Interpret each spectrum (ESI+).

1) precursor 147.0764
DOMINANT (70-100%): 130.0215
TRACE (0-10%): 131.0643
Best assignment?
Tentative composition C5H11N2O3+. This ion alone may not settle the call. Some main peaks are unassigned, so the spectrum may be mixed. Eluted at 347 s. Collision energy 35.

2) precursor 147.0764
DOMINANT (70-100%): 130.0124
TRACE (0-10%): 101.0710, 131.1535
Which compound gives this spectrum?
Tentative composition C5H11N2O3+. This ion alone may not settle the call. Some main peaks are unassigned, so the spectrum may be mixed. Eluted at 348 s. Collision energy 35.

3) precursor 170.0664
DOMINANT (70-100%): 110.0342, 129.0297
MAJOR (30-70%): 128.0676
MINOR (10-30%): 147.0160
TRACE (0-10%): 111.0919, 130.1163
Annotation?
Reads as magnesium adduct ion (MgC7H11N2Na+). A better scan would help confirm this. Confidence 0.72. Eluted at 304 s. Collision energy 35.

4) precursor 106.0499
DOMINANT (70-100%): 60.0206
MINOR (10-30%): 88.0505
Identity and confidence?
Tentative composition C3H8NO3+. Confidence 0.89. Eluted at 345 s. Collision energy 35.

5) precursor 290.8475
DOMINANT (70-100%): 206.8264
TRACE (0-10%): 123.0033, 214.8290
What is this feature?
Reads as inorganic or metal-containing ion. Confidence 0.65. Eluted at 341 s. Collision energy 35.

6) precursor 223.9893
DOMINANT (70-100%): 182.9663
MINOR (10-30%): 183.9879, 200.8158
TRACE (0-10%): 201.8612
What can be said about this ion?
Reads as inorganic or metal-containing ion. Confidence 0.65. Eluted at 304 s. Collision energy 35.

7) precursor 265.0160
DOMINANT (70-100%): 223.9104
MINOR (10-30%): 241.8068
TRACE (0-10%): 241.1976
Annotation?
Reads as inorganic or metal-containing ion. A better scan would help confirm this. Confidence 0.78. Eluted at 306 s. Collision energy 35.

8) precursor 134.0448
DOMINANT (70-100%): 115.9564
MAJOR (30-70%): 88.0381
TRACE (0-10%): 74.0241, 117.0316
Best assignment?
Tentative composition C4H8NO4+. Some main peaks are unassigned, so the spectrum may be mixed. Eluted at 349 s. Collision energy 35.

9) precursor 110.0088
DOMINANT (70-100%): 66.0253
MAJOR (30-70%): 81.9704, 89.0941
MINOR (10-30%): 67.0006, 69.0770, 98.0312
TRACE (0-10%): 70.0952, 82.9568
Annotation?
Reads as inorganic or metal-containing ion. A better scan would help confirm this. Confidence 0.78. Eluted at 305 s. Collision energy 35.

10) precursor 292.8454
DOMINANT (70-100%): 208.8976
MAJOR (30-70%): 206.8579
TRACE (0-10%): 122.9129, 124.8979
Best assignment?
Reads as inorganic or metal-containing ion. Confidence 0.65. Eluted at 333 s. Collision energy 35.

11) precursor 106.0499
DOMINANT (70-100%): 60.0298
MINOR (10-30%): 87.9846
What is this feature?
Tentative composition C3H8NO3+. Some main peaks are unassigned, so the spectrum may be mixed. Eluted at 347 s. Collision energy 35.

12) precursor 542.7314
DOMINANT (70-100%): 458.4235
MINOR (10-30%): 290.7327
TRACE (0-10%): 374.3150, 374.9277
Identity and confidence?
Reads as inorganic or metal-containing ion. A better scan would help confirm this. Confidence 0.78. Eluted at 330 s. Collision energy 35.

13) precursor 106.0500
DOMINANT (70-100%): 60.0432 [C2H6NO+]
MINOR (10-30%): 88.0032
Identity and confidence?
Tentative composition C3H8NO3+. Confidence 0.63. Eluted at 344 s. Collision energy 35.

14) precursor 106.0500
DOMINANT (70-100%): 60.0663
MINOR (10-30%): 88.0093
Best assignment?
Tentative composition C3H8NO3+. A better scan would help confirm this. Some main peaks are unassigned, so the spectrum may be mixed. Eluted at 343 s. Collision energy 35.

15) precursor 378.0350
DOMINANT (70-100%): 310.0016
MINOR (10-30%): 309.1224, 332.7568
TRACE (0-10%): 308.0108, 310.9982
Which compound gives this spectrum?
Reads as inorganic or metal-containing ion. A better scan would help confirm this. Confidence 0.78. Eluted at 321 s. Collision energy 35.

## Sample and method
Listed for the study as a whole: Jatropha curcas, blank sample
Acquired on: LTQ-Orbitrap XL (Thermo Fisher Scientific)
Sample: isolate: KDRI2022_SE15_JC0001; tissue: fruit; organism: Jatropha curcas; dev stage: stage 1 (female flower-buds)
Project: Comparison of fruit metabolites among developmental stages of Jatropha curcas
